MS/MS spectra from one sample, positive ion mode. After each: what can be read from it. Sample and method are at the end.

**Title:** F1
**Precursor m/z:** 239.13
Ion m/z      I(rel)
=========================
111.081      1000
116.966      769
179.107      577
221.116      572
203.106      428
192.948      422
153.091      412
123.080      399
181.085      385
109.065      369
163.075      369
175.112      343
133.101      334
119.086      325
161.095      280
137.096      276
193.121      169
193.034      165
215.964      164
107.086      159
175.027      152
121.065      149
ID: Fragments with one fitting formula: 133.101 C10H13+, 119.086 C9H11+, 111.081 C7H11O+, 109.065 C7H9O+, 107.086 C8H11+. tR 121 s.

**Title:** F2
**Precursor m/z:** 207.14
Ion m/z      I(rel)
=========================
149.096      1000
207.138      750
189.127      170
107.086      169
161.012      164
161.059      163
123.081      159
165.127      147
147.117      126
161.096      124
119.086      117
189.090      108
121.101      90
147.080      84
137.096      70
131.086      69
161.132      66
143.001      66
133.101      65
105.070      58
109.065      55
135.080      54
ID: Fragments with one fitting formula: 131.086 C10H11+, 123.081 C8H11O+, 119.086 C9H11+, 109.065 C7H9O+, 107.086 C8H11+, 105.070 C8H9+. tR 126 s.

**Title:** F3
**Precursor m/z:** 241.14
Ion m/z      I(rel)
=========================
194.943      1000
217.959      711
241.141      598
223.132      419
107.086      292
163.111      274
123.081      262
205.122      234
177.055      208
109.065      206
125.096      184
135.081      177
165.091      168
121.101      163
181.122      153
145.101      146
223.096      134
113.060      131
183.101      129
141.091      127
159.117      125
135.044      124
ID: No confident match or formula. tR 125 s.

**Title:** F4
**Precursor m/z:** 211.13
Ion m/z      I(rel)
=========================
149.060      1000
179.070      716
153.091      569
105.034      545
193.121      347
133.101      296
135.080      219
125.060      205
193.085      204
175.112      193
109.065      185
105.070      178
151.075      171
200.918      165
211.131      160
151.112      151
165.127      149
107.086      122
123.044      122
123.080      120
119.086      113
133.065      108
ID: Fragments with one fitting formula: 135.080 C9H11O+. tR 122 s.

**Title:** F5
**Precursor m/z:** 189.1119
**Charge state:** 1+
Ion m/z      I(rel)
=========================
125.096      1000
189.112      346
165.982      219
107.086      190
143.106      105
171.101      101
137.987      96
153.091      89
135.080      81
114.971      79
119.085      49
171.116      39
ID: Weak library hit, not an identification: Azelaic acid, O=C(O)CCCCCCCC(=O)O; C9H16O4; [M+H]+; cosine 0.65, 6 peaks. Fragments with one fitting formula: 171.101 C9H15O3+, 143.106 C8H15O2+, 125.096 C8H13O+. tR 123 s.

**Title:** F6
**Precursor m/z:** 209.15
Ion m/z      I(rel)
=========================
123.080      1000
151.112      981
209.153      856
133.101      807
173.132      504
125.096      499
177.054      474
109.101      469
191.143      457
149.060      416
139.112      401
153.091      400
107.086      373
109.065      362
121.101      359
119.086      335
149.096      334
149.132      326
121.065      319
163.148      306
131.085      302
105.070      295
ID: Unassigned. tR 126 s.

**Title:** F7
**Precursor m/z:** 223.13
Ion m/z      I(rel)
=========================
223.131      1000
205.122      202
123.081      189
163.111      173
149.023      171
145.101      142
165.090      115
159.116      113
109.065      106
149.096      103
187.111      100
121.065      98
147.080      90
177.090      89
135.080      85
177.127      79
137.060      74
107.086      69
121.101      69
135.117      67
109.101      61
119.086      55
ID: Fragments with one fitting formula: 149.096 C10H13O+, 109.101 C8H13+. tR 122 s.

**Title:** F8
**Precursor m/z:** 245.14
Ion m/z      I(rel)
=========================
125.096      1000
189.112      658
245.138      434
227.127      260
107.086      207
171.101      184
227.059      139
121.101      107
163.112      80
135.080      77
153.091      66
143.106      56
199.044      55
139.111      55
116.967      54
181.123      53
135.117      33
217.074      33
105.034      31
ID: Fragments with one fitting formula: 139.111 C9H15O+, 125.096 C8H13O+, 107.086 C8H11+. tR 127 s.

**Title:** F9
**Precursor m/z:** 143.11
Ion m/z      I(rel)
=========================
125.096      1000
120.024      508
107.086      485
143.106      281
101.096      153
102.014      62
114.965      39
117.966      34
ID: No annotation. tR 126 s.

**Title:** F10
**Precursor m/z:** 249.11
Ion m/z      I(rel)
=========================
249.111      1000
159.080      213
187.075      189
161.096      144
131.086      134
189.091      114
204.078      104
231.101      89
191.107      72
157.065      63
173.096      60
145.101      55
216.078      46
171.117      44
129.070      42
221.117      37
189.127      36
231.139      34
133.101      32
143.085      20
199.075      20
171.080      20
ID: Fragments with one fitting formula: 143.085 C11H11+, 133.101 C10H13+, 129.070 C10H9+. tR 122 s.

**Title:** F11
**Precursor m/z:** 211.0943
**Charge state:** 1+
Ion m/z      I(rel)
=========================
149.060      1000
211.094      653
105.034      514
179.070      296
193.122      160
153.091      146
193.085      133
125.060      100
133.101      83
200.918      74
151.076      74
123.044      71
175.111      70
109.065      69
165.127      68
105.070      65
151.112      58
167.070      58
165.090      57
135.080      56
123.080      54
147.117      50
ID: Fragments with one fitting formula: 151.112 C10H15O+, 135.080 C9H11O+. tR 125 s.

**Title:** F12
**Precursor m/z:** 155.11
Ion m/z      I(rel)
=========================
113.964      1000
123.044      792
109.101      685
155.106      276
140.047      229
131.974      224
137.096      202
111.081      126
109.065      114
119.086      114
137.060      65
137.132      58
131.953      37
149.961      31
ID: Not annotated. tR 122 s.

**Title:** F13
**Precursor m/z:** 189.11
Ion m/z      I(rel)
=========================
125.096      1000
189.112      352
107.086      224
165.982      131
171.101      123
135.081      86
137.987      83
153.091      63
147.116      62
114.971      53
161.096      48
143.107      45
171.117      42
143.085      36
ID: Fragments with one fitting formula: 171.101 C9H15O3+. tR 130 s.

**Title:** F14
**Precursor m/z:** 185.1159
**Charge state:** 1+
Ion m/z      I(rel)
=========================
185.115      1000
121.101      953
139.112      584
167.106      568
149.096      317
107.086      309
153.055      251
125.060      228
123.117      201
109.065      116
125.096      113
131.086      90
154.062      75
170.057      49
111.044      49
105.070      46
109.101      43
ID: Fragments with one fitting formula: 139.112 C9H15O+, 125.096 C8H13O+, 125.060 C7H9O2+, 123.117 C9H15+, 111.044 C6H7O2+, 109.065 C7H9O+, 107.086 C8H11+. tR 126 s.

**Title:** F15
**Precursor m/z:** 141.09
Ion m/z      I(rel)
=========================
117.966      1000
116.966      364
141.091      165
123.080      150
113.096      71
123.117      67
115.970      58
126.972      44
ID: Fragments with one fitting formula: 123.080 C8H11O+, 113.096 C7H13O+. tR 125 s.

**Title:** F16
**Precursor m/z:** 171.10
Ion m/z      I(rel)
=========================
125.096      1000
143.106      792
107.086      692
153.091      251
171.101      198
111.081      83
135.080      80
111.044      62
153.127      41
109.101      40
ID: Fragments with one fitting formula: 143.106 C8H15O2+, 125.096 C8H13O+, 111.081 C7H11O+, 111.044 C6H7O2+, 107.086 C8H11+. tR 126 s.

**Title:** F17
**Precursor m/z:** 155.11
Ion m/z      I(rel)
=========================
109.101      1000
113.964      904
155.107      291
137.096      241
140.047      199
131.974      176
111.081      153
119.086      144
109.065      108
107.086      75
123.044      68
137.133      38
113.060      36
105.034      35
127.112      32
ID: Unknown. tR 129 s.

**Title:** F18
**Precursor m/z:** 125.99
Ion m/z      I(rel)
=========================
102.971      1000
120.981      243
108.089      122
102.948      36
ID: Reads as inorganic or metal-containing ion. tR 127 s.

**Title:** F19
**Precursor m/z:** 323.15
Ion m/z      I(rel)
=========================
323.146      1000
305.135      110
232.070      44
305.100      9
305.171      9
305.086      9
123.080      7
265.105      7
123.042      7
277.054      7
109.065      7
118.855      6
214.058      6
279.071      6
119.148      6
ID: Fragments with one fitting formula: 123.080 C8H11O+, 109.065 C7H9O+. tR 129 s.

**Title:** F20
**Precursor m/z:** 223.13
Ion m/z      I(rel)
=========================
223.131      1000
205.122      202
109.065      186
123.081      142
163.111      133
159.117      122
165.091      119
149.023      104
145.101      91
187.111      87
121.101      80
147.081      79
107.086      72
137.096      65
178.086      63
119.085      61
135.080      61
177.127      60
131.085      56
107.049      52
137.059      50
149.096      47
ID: Fragments with one fitting formula: 149.096 C10H13O+. tR 129 s.

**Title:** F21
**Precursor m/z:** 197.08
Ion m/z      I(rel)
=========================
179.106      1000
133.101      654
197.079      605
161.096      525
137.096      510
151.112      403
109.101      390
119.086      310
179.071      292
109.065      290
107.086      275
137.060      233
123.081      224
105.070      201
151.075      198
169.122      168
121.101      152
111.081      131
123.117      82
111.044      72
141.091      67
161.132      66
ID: Fragments with one fitting formula: 141.091 C8H13O2+, 137.096 C9H13O+, 137.060 C8H9O2+, 123.081 C8H11O+, 119.086 C9H11+, 111.081 C7H11O+, 111.044 C6H7O2+, 109.101 C8H13+, 109.065 C7H9O+, 107.086 C8H11+, 105.070 C8H9+. tR 124 s.

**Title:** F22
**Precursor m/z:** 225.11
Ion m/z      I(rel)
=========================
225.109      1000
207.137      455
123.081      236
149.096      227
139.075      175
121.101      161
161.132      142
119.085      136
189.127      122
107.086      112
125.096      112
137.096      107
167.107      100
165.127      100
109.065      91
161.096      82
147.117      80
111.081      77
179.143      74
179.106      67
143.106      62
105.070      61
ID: Fragments with one fitting formula: 165.127 C11H17O+, 147.117 C11H15+, 143.106 C8H15O2+, 125.096 C8H13O+, 111.081 C7H11O+. tR 120 s.

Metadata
Organisms in the study include: Homo sapiens, Felis catus
Mass spectrometer: qExactive
Preparation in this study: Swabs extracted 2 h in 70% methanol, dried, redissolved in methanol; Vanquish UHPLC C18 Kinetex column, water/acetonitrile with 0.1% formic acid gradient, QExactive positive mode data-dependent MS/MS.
Extract: 70% methanol swab extract
Method: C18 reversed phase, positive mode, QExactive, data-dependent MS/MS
Project: Fermentation Festival Samples GNPS
Accession: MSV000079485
